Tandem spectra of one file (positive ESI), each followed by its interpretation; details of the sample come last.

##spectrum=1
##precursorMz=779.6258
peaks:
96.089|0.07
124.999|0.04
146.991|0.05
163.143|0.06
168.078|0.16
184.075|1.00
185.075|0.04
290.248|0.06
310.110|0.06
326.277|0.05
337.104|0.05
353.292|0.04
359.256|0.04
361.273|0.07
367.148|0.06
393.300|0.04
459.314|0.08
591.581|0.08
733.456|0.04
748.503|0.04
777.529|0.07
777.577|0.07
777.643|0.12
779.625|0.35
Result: Probably PC 34:0, C42H84NO8P, as [M+NH4]+. It comes off at 563 s.
Annotated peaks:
168.078 C5H15NO3P+
290.248 C19H32NO+
353.292 C17H42N2O3P+
393.300 C24H41O4+
591.581 C38H75N2O2+
779.625 C42H88N2O8P+ (precursor)

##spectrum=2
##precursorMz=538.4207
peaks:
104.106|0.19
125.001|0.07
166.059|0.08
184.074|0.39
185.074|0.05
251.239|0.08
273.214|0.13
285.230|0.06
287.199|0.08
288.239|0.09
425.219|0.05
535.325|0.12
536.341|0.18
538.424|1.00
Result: Likely formula C28H60NO6P ([M+H]+, ion C28H61NO6P+). It comes off at 563 s.
Annotated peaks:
104.106 C5H14NO+
125.001 C2H6O4P+
184.074 C5H15NO4P+
251.239 C17H31O+
287.199 C19H27O2+
538.424 C28H61NO6P+ (precursor)
Candidates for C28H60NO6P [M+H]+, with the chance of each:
CCCCCCCCCCCCCCCCCCOCC(COP(=O)([O-])OCC[N+](C)(C)C)OCC 0.13
CCCCCCCCCCCCCCCCCCCOCC(COP(=O)([O-])OCC[N+](C)(C)C)OC 0.06
something else 0.81

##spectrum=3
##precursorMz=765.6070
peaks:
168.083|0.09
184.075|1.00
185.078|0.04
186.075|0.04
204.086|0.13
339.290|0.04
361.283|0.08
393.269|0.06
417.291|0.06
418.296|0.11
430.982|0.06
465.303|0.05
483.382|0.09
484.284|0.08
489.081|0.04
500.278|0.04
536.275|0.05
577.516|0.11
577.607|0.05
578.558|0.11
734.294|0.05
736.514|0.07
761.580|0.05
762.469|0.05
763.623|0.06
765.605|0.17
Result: Tentative composition C41H86N2O8P+. This scan alone may not settle the call. It comes off at 567 s.
Annotated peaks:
186.075 C8H12NO4+
204.086 C8H14NO5+
339.290 C21H39O3+
418.296 C25H40NO4+
483.382 C25H56O6P+
577.607 C38H77N2O+
765.605 C41H86N2O8P+ (precursor)

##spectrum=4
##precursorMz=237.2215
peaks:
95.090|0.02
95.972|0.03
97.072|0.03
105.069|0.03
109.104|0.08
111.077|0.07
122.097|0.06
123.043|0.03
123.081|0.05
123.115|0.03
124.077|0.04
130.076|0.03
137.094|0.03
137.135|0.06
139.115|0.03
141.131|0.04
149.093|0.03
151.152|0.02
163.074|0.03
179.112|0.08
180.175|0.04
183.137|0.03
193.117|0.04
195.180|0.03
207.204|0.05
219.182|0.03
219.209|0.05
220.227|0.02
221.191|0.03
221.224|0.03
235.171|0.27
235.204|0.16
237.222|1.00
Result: Likely formula C16H28O ([M+H]+, ion C16H29O+). It comes off at 569 s.

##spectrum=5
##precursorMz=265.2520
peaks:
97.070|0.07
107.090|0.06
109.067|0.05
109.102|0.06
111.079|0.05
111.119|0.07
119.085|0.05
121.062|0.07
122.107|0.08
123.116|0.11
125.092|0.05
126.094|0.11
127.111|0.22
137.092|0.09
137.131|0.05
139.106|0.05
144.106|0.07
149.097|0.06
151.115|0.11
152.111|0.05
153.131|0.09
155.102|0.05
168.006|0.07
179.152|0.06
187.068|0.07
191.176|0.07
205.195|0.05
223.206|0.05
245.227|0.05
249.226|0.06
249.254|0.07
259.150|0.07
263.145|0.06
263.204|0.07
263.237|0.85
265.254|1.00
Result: Tentative composition C18H33O+. It comes off at 569 s.

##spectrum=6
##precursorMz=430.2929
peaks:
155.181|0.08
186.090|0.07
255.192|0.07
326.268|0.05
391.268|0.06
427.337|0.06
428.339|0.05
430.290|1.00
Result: Likely formula C24H41NO4 ([M+Na]+, ion C24H41NNaO4+). Another ion of the same compound would help confirm this. It comes off at 570 s.
Annotated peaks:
155.181 C11H23+
186.090 C10H13NNaO+
255.192 C13H28NaO3+
430.290 C24H41NNaO4+ (precursor)

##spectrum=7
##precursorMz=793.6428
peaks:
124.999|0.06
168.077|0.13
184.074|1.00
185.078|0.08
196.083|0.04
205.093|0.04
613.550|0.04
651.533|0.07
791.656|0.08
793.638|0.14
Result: Tentative composition C43H90N2O8P+. It comes off at 571 s.
Annotated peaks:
184.074 C5H15NO4P+
651.533 C36H76O7P+
793.638 C43H90N2O8P+ (precursor)

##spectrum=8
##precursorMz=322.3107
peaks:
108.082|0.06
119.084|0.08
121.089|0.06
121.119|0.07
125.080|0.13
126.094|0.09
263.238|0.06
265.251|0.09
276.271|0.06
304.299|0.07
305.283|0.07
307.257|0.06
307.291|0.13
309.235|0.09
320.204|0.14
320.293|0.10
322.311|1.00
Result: Tentative composition C21H40NO+. This scan alone may not settle the call. It comes off at 572 s.

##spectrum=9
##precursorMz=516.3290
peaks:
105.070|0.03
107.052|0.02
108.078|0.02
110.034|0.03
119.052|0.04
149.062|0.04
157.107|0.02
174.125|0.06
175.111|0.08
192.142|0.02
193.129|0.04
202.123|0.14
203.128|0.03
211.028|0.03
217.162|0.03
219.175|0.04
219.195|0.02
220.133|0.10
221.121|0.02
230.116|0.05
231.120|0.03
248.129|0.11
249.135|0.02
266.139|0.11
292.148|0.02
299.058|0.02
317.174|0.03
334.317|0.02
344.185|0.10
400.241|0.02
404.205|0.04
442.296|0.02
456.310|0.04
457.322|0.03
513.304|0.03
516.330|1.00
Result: Likely formula C28H47NO6 ([M+Na]+, ion C28H47NNaO6+). This scan alone may not settle the call. It comes off at 576 s.
Annotated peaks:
105.070 C8H9+
108.078 C5H11NNa+
174.125 C10H17NNa+
175.111 C12H15O+
202.123 C13H16NO+
219.175 C15H23O+
219.195 C12H27O3+
231.120 C9H20NaO5+
248.129 C14H18NO3+
249.135 C11H21O6+
266.139 C14H20NO4+
344.185 C18H27NNaO4+
404.205 C20H31NNaO6+
456.310 C26H43NNaO4+
516.330 C28H47NNaO6+ (precursor)

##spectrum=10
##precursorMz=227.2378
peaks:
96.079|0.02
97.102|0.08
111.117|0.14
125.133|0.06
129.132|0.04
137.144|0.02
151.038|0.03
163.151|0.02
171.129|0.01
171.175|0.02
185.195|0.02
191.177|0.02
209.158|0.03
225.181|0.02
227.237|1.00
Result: Tentative composition C15H31O+. It comes off at 584 s.
Annotated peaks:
97.102 C7H13+
111.117 C8H15+
125.133 C9H17+
171.175 C11H23O+
227.237 C15H31O+ (precursor)

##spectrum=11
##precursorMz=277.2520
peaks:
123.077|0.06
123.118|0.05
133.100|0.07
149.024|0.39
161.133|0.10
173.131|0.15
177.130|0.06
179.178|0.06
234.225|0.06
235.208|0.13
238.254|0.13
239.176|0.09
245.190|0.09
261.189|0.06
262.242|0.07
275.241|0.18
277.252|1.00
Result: Tentative composition C19H33O+. This scan alone may not settle the call. It comes off at 586 s.

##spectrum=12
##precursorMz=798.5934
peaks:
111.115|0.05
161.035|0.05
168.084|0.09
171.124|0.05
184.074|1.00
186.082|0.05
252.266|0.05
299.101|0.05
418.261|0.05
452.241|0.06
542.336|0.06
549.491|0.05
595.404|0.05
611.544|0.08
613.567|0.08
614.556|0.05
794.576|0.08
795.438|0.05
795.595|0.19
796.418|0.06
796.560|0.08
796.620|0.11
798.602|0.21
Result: Tentative composition C45H85NO8P+. It comes off at 588 s.
Annotated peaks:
184.074 C5H15NO4P+
418.261 C24H36NO5+
452.241 C20H39NO8P+
549.491 C35H65O4+
613.567 C38H78O3P+
798.602 C45H85NO8P+ (precursor)

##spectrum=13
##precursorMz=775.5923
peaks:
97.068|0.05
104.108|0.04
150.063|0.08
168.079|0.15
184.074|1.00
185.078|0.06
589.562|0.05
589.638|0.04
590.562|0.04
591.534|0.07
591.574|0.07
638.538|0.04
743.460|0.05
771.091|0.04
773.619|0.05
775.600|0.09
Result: Likely formula C42H80NO8P ([M+NH4]+, ion C42H84N2O8P+). It comes off at 588 s.
Annotated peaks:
104.108 C5H14NO+
168.079 C5H15NO3P+
184.074 C5H15NO4P+
589.638 C40H81N2+
590.562 C35H77NO3P+
775.600 C42H84N2O8P+ (precursor)

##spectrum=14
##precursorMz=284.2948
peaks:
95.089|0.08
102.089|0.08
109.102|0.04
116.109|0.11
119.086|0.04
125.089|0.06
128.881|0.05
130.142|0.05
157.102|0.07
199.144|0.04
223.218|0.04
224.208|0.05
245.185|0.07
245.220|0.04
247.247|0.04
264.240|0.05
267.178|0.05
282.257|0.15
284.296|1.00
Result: Tentative composition C18H38NO+. This scan alone may not settle the call. It comes off at 589 s.

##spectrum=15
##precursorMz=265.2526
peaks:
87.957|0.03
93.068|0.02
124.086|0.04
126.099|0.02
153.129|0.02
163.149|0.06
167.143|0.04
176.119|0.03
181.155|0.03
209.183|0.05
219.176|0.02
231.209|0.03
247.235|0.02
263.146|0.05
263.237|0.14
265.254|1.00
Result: Composition C18H33O+; not identified further. This scan alone may not settle the call. It comes off at 593 s.

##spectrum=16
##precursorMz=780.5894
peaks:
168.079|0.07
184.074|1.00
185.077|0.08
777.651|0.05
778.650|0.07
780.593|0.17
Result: Likely formula C45H82NO7P ([M+H]+, ion C45H83NO7P+). Class: Glycerophospholipids. It comes off at 593 s.
Annotated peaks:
168.079 C5H15NO3P+
184.074 C5H15NO4P+
780.593 C45H83NO7P+ (precursor)

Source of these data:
Organism or sample type: Tunicata
Instrument: Bruker Maxis qTOF
Study design: Extracts of South African tunicates were profiled by LC-MS/MS for molecular networking. The runs are individual collected specimens with no designed comparison.
Preparation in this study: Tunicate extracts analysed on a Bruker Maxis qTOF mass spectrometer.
Material: tunicate extract
Method: Bruker Maxis qTOF
Setting: South Africa marine collection
Data set: South African Tunicate Collection
